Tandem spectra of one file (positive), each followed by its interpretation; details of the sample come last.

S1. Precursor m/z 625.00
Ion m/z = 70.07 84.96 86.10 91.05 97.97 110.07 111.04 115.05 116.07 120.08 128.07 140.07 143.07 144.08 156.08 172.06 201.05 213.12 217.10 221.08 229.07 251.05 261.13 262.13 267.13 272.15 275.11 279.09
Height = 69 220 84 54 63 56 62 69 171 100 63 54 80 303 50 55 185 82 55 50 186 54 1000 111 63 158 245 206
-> Reads as inorganic or metal-containing ion. This scan alone may not settle the call. It comes off at 164 s.

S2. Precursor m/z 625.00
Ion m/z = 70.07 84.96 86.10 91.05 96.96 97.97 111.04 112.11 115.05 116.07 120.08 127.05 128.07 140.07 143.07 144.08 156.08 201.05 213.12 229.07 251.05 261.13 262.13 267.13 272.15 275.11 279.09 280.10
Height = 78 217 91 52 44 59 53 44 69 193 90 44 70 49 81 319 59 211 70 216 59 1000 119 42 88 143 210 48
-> Reads as inorganic or metal-containing ion. This scan alone may not settle the call. It comes off at 164 s.

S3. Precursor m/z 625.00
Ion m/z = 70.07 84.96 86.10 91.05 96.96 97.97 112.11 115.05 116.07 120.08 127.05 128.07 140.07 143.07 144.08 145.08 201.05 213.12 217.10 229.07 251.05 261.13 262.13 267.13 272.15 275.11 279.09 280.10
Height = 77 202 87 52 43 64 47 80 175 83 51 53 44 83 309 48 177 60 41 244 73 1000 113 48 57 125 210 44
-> Reads as inorganic or metal-containing ion. This scan alone may not settle the call. It comes off at 164 s.

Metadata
Source given for the study: cover crops
Preparation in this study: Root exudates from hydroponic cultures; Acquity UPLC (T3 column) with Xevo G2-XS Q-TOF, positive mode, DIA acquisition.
Material: root exudate
Setting: hydroponic
Method: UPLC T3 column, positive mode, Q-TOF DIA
Data set: CoverCrop RootExudates LCMS/MS DIA
